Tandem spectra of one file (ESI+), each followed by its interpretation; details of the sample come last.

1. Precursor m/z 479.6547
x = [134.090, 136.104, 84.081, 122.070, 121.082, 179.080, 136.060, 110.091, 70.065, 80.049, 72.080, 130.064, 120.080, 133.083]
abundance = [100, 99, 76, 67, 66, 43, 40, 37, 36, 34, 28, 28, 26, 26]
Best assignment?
Low-mass fragments fit 84.081 C5H10N+, 70.065 C4H8N+. RT = 80 s

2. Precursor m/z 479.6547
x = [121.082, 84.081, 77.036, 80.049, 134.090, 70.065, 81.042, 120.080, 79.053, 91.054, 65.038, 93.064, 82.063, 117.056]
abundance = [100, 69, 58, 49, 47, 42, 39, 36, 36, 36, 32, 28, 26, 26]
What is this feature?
Low-mass fragments fit 84.081 C5H10N+, 70.065 C4H8N+. RT = 80 s

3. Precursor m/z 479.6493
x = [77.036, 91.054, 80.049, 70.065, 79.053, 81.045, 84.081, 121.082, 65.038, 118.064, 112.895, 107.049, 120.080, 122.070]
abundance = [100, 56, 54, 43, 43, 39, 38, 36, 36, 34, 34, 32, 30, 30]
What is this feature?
Low-mass fragments fit 107.049 C7H7O+, 84.081 C5H10N+, 70.065 C4H8N+. RT = 83 s

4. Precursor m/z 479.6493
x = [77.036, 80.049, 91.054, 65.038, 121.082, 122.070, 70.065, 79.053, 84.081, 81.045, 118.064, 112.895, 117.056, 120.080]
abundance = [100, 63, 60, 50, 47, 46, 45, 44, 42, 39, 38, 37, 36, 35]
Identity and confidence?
Low-mass fragments fit 84.081 C5H10N+, 70.065 C4H8N+. RT = 82 s

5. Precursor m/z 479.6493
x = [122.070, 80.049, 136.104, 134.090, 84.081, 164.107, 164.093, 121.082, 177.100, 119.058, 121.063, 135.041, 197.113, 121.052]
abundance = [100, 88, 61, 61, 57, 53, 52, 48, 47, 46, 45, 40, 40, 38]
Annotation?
Low-mass fragments fit 164.107 C10H14NO+, 164.093 C7H10N5+, 84.081 C5H10N+. RT = 82 s

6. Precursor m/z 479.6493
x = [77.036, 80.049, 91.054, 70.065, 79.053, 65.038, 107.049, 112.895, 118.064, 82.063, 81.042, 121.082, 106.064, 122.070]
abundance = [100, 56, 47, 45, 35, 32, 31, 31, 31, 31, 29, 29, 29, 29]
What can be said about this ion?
Low-mass fragments fit 107.049 C7H7O+, 70.065 C4H8N+. RT = 83 s

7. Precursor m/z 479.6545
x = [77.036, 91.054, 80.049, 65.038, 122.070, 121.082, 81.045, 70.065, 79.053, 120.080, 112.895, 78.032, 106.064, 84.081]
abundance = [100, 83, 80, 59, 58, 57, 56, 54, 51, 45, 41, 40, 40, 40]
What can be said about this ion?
Low-mass fragments fit 84.081 C5H10N+, 70.065 C4H8N+. RT = 82 s

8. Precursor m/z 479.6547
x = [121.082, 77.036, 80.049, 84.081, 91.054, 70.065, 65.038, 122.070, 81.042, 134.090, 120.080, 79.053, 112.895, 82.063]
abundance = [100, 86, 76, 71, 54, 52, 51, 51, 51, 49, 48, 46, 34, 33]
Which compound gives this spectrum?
Low-mass fragments fit 84.081 C5H10N+, 70.065 C4H8N+. RT = 80 s

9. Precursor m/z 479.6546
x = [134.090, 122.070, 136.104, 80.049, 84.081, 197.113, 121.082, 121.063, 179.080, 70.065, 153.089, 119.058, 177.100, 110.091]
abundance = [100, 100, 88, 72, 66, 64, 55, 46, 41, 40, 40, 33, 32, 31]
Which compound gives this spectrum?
Low-mass fragments fit 84.081 C5H10N+, 70.065 C4H8N+. RT = 81 s

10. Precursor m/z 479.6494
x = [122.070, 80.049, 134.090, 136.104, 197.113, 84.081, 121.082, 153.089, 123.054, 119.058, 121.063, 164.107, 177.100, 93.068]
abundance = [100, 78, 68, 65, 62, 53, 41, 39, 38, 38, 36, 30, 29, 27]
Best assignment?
Low-mass fragments fit 164.107 C10H14NO+, 84.081 C5H10N+. RT = 81 s

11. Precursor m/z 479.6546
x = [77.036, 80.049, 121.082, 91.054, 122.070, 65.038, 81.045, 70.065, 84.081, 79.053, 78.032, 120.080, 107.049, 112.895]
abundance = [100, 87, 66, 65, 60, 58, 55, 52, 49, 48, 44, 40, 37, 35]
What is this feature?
Low-mass fragments fit 107.049 C7H7O+, 84.081 C5H10N+, 70.065 C4H8N+. RT = 81 s

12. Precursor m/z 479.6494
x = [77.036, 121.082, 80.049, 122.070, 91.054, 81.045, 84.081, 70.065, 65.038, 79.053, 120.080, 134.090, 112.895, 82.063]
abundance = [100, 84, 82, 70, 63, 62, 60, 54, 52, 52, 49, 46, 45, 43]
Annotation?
Low-mass fragments fit 84.081 C5H10N+, 70.065 C4H8N+. RT = 81 s

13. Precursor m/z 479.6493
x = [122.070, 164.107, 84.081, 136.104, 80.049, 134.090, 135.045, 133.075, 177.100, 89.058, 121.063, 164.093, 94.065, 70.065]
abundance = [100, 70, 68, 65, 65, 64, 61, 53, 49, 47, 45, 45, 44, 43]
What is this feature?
Low-mass fragments fit 164.107 C10H14NO+, 164.093 C7H10N5+, 84.081 C5H10N+, 70.065 C4H8N+. RT = 83 s

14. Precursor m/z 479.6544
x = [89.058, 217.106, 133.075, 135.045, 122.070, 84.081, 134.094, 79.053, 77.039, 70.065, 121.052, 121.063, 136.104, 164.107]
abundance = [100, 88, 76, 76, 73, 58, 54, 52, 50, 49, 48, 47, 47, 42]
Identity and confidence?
Low-mass fragments fit 164.107 C10H14NO+, 84.081 C5H10N+, 70.065 C4H8N+. RT = 83 s

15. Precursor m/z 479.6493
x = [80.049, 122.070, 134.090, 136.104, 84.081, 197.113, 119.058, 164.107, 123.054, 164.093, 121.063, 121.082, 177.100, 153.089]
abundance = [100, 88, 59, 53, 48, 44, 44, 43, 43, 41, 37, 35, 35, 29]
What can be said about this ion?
Low-mass fragments fit 164.107 C10H14NO+, 164.093 C7H10N5+, 84.081 C5H10N+. RT = 82 s

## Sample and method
Organism listed for the study: Water
Method: in-house method, reversed-phase LC-HRMS
Material: river water passive sampler extract
MassIVE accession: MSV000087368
